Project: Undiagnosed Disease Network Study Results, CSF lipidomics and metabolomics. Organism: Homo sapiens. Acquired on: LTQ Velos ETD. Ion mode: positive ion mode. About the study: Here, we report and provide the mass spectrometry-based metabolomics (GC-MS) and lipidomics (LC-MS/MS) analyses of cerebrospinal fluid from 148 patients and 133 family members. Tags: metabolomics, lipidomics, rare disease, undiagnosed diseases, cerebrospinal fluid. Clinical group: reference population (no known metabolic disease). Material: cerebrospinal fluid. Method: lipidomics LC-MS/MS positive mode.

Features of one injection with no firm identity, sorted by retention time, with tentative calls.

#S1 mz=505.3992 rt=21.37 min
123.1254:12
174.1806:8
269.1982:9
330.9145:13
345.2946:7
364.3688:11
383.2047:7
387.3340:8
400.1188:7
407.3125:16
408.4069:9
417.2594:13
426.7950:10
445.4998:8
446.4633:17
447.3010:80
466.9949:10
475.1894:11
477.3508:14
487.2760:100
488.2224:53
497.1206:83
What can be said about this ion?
Best ion formula, uncertain: C30H53N2O4+. A better scan would help confirm this.

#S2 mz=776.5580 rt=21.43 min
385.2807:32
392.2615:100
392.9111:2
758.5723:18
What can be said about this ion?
Best ion formula, uncertain: C45H79NO7P+. A better scan would help confirm this. Confidence 0.78.

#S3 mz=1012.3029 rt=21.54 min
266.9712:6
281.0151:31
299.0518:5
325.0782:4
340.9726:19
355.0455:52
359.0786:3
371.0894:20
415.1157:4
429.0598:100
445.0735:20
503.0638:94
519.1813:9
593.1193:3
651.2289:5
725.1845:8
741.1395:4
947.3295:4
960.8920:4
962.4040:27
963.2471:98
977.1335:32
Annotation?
Likely siloxane background ion. A better scan would help confirm this. Confidence 0.93.

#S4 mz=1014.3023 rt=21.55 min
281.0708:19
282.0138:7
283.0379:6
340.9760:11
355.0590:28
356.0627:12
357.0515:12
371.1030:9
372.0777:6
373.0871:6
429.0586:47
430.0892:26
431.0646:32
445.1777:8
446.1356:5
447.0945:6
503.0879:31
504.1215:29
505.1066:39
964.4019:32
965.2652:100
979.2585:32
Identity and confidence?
Likely siloxane background ion. A better scan would help confirm this. Confidence 0.93.

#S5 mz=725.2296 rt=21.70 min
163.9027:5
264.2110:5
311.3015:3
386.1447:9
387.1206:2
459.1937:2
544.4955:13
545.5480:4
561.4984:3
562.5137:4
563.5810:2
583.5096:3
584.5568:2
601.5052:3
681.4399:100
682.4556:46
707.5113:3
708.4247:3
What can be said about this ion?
Best ion formula, uncertain: C33H41O18+. A better scan would help confirm this. Much of the strong signal is not assigned to this ion.

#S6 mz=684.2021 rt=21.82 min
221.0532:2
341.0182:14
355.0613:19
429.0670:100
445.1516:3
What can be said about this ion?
Likely siloxane background ion. A better scan would help confirm this. Confidence 0.93.

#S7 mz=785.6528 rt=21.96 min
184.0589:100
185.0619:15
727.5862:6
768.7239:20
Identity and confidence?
Composition C45H90N2O6P+; not identified further. A better scan would help confirm this.

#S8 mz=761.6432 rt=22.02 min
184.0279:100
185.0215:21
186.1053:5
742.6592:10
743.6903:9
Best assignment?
Best ion formula, uncertain: C43H88N2O6P+. What was isolated is the M+2 isotope of that ion. Confidence 0.67.
